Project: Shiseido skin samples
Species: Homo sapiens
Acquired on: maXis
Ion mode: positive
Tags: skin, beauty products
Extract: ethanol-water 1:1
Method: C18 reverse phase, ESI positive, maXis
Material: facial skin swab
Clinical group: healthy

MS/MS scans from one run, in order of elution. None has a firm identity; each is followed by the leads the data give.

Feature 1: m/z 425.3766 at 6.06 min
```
#1 161.1180 / 4 "C8H17O3+"
#2 291.0094 / 6
#3 307.2076 / 4
#4 317.1012 / 3
#5 320.8722 / 4
#6 322.3105 / 100 "C21H40NO+"
#7 323.3133 / 18
#8 324.3210 / 3
#9 363.7325 / 5
#10 425.3746 / 37 "C25H49N2O3+ (precursor)"
```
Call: Tentatively CCCCCCCCC=CCCCCCCCC(=O)NCCC[N+](C)(C)CC(=O)[O-] or a related isomer (C25H48N2O3, [M+H]+). This scan alone may not settle the call. (p = 0.53).
Candidates for C25H48N2O3 [M+H]+, with the chance of each: CCCCCCCCC=CCCCCCCCC(=O)NCCC[N+](C)(C)CC(=O)[O-] 0.53; none of these 0.47

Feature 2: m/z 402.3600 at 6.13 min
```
#1 223.0249 / 4
#2 240.7910 / 5
#3 250.8635 / 5
#4 283.2630 / 100 "C18H35O2+"
#5 284.2639 / 14
#6 300.1669 / 6
#7 341.2729 / 5
#8 400.2848 / 8
#9 400.3379 / 33
#10 402.3596 / 89 "C23H48NO4+ (precursor)"
```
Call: Tentatively 2-hexadecanoyloxyethyl-bis(2-hydroxyethyl)-methylazanium, CCCCCCCCCCCCCCCC(=O)OCC[N+](C)(CCO)CCO or a related isomer (C23H48NO4, [M]+). This scan alone may not settle the call. (p = 0.64).
Candidates, with the chance of each: 2-hexadecanoyloxyethyl-bis(2-hydroxyethyl)-methylazanium, CCCCCCCCCCCCCCCC(=O)OCC[N+](C)(CCO)CCO as [M]+ 0.64; 2-[2-[2-(methylamino)ethoxy]ethoxy]ethyl hexadecanoate, CCCCCCCCCCCCCCCC(=O)OCCOCCOCCNC as [M+H]+ 0.03; none of these 0.33

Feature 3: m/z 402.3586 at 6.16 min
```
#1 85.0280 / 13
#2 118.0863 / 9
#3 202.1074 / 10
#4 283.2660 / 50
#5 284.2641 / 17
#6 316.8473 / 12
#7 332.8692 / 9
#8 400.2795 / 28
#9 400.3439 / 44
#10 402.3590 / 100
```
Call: Ion formula C23H48NO4+; adduct and structure open. This scan alone may not settle the call.

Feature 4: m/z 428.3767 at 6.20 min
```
#1 223.1527 / 4
#2 309.2790 / 60 "C20H37O2+"
#3 310.2806 / 13
#4 311.2912 / 5 "C20H39O2+"
#5 324.3329 / 5
#6 373.3187 / 5
#7 397.2060 / 5
#8 411.1867 / 5
#9 426.3614 / 6
#10 428.3723 / 100 "C25H50NO4+ (precursor)"
```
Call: Tentative composition C25H50NO4+. (p = 0.55).
Candidates for C25H50NO4 [M]+, with the chance of each: CCCCCCCCC=CCCCCCCCC(=O)OCC[N+](C)(CCO)CCO 0.07; CCCCCCCCC=CCCCCCCCC(=O)OCC[N+](C)(C)CC(O)CO 0.05; none of these 0.88

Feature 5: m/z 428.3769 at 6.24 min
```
#1 141.1654 / 3
#2 267.0896 / 3
#3 309.2257 / 3
#4 309.2389 / 2
#5 309.2808 / 69 "C20H37O2+"
#6 310.2784 / 9
#7 320.0117 / 3
#8 417.2155 / 3
#9 426.3601 / 3
#10 428.3734 / 100 "C25H50NO4+ (precursor)"
```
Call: Ion formula C25H50NO4+; adduct and structure open. This scan alone may not settle the call. (p = 0.96)

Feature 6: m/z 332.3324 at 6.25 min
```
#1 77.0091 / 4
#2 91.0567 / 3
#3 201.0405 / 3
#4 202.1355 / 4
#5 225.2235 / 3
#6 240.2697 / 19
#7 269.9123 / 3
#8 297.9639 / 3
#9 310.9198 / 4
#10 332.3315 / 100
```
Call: [M]+ of C23H42N: Benzyl-dimethyl-tetradecylammonium, CCCCCCCCCCCCCC[N+](C)(C)Cc1ccccc1, or an isomer much like it.

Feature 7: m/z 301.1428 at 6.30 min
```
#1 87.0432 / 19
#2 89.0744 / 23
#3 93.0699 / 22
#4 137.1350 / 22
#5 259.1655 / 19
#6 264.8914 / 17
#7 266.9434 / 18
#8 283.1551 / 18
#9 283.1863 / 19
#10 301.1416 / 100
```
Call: Ion formula C16H22NaO4+; adduct and structure open. This ion alone may not settle the call.

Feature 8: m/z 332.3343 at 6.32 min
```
#1 91.0536 / 4 "C7H7+"
#2 240.2695 / 20 "C16H34N+ (C7H8 lost)"
#3 242.2755 / 2
#4 256.8732 / 4
#5 286.8892 / 3
#6 292.0391 / 2
#7 299.9023 / 1
#8 304.1127 / 2
#9 330.3472 / 3
#10 332.3326 / 100 "C23H42N+ (precursor)"
```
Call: [M]+ of C23H42N: Benzyl-dimethyl-tetradecylammonium, CCCCCCCCCCCCCC[N+](C)(C)Cc1ccccc1, or an isomer much like it. Likely class: Benzene and substituted derivatives. This scan alone may not settle the call. (p = 0.92).
Candidates, with the chance of each: Benzyl-dimethyl-tetradecylammonium, CCCCCCCCCCCCCC[N+](C)(C)Cc1ccccc1 as [M]+ 0.35; N-benzylhexadecan-1-amine, CCCCCCCCCCCCCCCCNCc1ccccc1 as [M+H]+ 0.07; Piptamine(antibiotic), CCCCCCCCCCCCCCCN(C)Cc1ccccc1 as [M+H]+ 0.04; none of these 0.54

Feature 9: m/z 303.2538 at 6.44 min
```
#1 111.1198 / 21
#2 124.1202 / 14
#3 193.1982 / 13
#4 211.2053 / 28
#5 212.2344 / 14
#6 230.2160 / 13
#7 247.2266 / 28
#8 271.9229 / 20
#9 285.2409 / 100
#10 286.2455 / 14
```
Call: Likely the lipid MG 14:0 (C17H34O4, [M+H]+).

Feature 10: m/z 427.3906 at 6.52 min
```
#1 125.0397 / 14
#2 130.9494 / 12
#3 195.1029 / 18 "C11H15O3+"
#4 304.8443 / 14
#5 324.3253 / 100 "C21H42NO+"
#6 325.3315 / 67
#7 326.2323 / 12
#8 342.8479 / 13
#9 381.0320 / 18
#10 424.7851 / 14
```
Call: Tentatively carboxymethyl-dimethyl-[3-(octadecanoylamino)propyl]azanium, CCCCCCCCCCCCCCCCCC(=O)NCCC[N+](C)(C)CC(=O)[O-] or a related isomer (C25H50N2O3, [M+H]+). This scan alone may not settle the call. (p = 0.55).
Candidates for C25H50N2O3 [M+H]+, with the chance of each: carboxymethyl-dimethyl-[3-(octadecanoylamino)propyl]azanium, CCCCCCCCCCCCCCCCCC(=O)NCCC[N+](C)(C)CC(=O)[O-] 0.55; CC(C)CCCCCCCCCCCCCCC(=O)NCCC[N+](C)(C)CC(=O)[O-] 0.04; none of these 0.41

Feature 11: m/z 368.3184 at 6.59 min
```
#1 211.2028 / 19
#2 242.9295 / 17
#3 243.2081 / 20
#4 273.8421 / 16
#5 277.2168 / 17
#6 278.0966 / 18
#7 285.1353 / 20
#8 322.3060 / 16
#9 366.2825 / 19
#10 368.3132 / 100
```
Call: Tentative composition C22H42NO3+. This scan alone may not settle the call. Some main peaks are unassigned, so the spectrum may be mixed.

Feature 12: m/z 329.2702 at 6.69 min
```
#1 97.1017 / 23 "C7H13+"
#2 103.0398 / 23 "C4H7O3+"
#3 121.1009 / 46 "C9H13+"
#4 135.1171 / 46 "C10H15+"
#5 219.2116 / 77 "C16H27+"
#6 237.2218 / 96 "C16H29O+ (C3H8O3 lost)"
#7 238.2277 / 24
#8 311.2619 / 89 "C19H35O3+ (H2O lost)"
#9 312.2634 / 24
#10 329.2708 / 100 "C19H37O4+ (precursor)"
```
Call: Likely the lipid MG 16:1 (C19H36O4, [M+H]+). (p = 0.74)

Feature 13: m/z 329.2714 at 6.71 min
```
#1 109.1029 / 12 "C8H13+"
#2 123.1158 / 14 "C9H15+"
#3 219.2077 / 33
#4 237.2226 / 100 "C16H29O+ (C3H8O3 lost)"
#5 238.2244 / 13
#6 248.0860 / 12
#7 255.2295 / 12 "C16H31O2+ (C3H6O2 lost)"
#8 275.8687 / 12
#9 311.2568 / 66 "C19H35O3+ (H2O lost)"
#10 312.2621 / 18
```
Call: A weak lead: MG 16:1, C19H36O4, [M+H]+. This scan alone may not settle the call. (p = 0.54)

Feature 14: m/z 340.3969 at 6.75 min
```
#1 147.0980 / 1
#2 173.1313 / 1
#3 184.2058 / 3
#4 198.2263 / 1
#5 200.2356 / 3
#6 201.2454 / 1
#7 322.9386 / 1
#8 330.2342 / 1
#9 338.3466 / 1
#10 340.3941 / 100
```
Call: Tentative composition C23H50N+. This scan alone may not settle the call.

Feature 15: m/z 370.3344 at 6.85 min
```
#1 88.0750 / 18 "C4H10NO+"
#2 106.0845 / 45 "C4H12NO2+"
#3 222.9012 / 8
#4 287.0835 / 7
#5 304.8988 / 7
#6 309.2769 / 13 "C20H37O2+ (C2H7NO lost)"
#7 352.3129 / 9
#8 355.2653 / 5
#9 368.0329 / 3
#10 370.3313 / 100 "C22H44NO3+ (precursor)"
```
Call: Tentative composition C22H44NO3+. This scan alone may not settle the call. (p = 0.88)

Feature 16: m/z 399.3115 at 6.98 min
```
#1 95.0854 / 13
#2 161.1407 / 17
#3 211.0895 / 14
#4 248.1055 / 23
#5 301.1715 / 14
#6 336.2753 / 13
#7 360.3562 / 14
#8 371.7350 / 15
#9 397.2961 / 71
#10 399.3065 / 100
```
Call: Tentative composition C21H44NaO5+. This ion alone may not settle the call.

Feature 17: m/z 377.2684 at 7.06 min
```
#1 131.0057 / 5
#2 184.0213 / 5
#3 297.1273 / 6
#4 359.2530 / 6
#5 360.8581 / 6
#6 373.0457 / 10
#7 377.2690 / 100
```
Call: Ion formula C21H38NaO4+; adduct and structure open. This ion alone may not settle the call.

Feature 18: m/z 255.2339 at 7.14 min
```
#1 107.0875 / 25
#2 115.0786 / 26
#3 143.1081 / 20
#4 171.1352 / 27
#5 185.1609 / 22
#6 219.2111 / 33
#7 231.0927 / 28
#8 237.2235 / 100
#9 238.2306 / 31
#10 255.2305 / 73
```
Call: Ion C16H31O2+, likely [M+H]+ of C16H30O2; structure open.

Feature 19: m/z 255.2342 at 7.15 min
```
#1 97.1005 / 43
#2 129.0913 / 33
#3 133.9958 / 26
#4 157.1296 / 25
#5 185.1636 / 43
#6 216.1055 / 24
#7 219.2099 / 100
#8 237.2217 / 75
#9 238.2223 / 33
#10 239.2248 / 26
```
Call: Tentative formulas, best first: C16H31O2+ (41% of fragment height). If C16H31O2+: fragment formulas: 237.2217 C16H29O+, 219.2099 C16H27+, 129.0913 C7H13O2+, 97.1005 C7H13+. Losses from the precursor: H2O to 237.2217.

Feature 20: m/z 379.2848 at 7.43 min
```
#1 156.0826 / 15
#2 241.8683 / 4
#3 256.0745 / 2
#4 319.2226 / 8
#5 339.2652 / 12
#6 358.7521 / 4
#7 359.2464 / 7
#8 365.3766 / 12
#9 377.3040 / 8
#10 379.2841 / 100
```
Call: Ion formula C21H40NaO4+; adduct and structure open. This ion alone may not settle the call.

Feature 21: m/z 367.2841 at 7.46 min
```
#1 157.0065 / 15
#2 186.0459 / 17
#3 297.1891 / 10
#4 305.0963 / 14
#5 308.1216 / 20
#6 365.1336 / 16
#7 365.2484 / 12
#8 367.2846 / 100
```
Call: Tentative composition C20H40NaO4+. This ion alone may not settle the call.

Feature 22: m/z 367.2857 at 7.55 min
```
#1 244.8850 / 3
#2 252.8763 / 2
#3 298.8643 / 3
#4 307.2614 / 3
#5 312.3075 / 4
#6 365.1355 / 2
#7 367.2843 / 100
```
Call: Tentative composition C20H40NaO4+. This ion alone may not settle the call.

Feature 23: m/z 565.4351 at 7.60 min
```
#1 95.0898 / 2
#2 133.0856 / 2
#3 177.1106 / 2
#4 283.2634 / 100 "C18H35O2+"
#5 284.2663 / 22
#6 285.2711 / 2
#7 311.2958 / 3
#8 327.2032 / 2
#9 415.4106 / 2
#10 565.4333 / 10 "C30H61O9+ (precursor)"
```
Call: Tentatively CCCCCCCCCCCCCCCC(=O)OCCOCCOCCOCCOCCOCCOCCO or a related isomer (C30H60O9, [M+H]+). (p = 0.54).
Candidates for C30H60O9 [M+H]+, with the chance of each: CCCCCCCCCCCCCCCC(=O)OCCOCCOCCOCCOCCOCCOCCO 0.54; CCCCCCCCC(CCCCCC)C(=O)OCCOCCOCCOCCOCCOCCOCCO (in silico) 0.03; none of these 0.43

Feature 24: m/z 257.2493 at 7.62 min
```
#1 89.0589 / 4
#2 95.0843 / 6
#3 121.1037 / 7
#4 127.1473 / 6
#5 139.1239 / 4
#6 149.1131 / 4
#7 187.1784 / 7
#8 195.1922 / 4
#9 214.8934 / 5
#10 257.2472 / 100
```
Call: Ion formula C16H33O2+; adduct and structure open. This scan alone may not settle the call.

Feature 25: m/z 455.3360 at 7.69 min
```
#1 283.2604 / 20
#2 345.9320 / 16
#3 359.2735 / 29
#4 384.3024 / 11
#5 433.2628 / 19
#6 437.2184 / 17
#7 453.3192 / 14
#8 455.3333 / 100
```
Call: Tentative composition C24H48NaO6+. This ion alone may not settle the call.

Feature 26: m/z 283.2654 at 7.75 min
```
#1 125.0933 / 36
#2 135.1178 / 30 "C10H15+"
#3 139.1111 / 70 "C9H15O+"
#4 177.1652 / 28
#5 195.1785 / 31
#6 247.2402 / 100 "C18H31+ (2 H2O lost)"
#7 265.2531 / 85 "C18H33O+ (H2O lost)"
#8 266.2592 / 29
#9 267.2558 / 26
#10 283.2612 / 84 "C18H35O2+ (precursor)"
```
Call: Ion C18H35O2+, likely [M+H]+ of C18H34O2; structure open. (p = 0.77)

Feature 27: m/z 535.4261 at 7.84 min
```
#1 207.1335 / 12
#2 243.1630 / 13
#3 311.2962 / 100 "C20H39O2+"
#4 312.3011 / 25
#5 313.3024 / 18
#6 351.2034 / 14 "C16H31O8+"
#7 385.3414 / 11
#8 429.3571 / 32 "C25H49O5+"
#9 430.3684 / 15
#10 535.4237 / 21 "C29H59O8+ (precursor)"
```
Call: Ion C29H59O8+, likely [M+H]+ of C29H58O8; structure open. Likely class: Glycerolipids. This scan alone may not settle the call. (p = 0.88)

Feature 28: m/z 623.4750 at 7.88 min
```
#1 107.0717 / 6 "C4H11O3+"
#2 145.0819 / 6
#3 297.2743 / 14
#4 302.7909 / 7
#5 311.2962 / 100 "C20H39O2+"
#6 311.3476 / 7
#7 312.2974 / 27
#8 557.4028 / 9 "C31H57O8+ (C2H10O2 lost)"
#9 608.3661 / 6
#10 623.4713 / 27 "C33H67O10+ (precursor)"
```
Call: Ion C33H67O10+, likely [M+H]+ of C33H66O10; structure open. Likely class: Glycerolipids. This scan alone may not settle the call. (p = 0.77)

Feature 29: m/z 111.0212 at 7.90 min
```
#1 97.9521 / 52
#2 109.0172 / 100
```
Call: Tentative composition C2H8O3P+. This scan alone may not settle the call.

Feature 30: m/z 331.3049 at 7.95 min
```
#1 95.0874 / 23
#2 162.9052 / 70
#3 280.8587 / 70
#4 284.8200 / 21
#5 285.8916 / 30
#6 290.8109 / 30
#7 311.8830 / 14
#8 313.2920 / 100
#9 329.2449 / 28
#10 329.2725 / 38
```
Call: Losses from the precursor: H2O to 313.2920. Fragments with one fitting formula: 95.0874 C7H11+.

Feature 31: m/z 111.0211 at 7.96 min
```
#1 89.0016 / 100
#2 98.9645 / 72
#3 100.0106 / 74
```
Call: Tentative composition C2H8O3P+.

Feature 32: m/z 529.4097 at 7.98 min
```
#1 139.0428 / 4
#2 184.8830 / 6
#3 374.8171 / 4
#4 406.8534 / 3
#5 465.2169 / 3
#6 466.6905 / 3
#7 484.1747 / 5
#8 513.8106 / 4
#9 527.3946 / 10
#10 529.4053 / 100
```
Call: Tentative composition C28H58NaO7+. This ion alone may not settle the call.

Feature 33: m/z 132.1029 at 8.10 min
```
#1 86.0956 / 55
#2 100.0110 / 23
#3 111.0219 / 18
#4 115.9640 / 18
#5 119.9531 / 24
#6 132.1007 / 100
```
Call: Ion C6H14NO2+, likely [M+H]+ of C6H13NO2; structure open.

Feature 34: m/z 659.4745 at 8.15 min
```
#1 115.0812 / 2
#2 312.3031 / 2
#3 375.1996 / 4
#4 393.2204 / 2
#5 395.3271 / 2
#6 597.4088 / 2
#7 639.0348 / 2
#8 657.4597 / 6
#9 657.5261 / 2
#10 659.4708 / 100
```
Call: Tentative composition C34H68NaO10+. This ion alone may not settle the call.
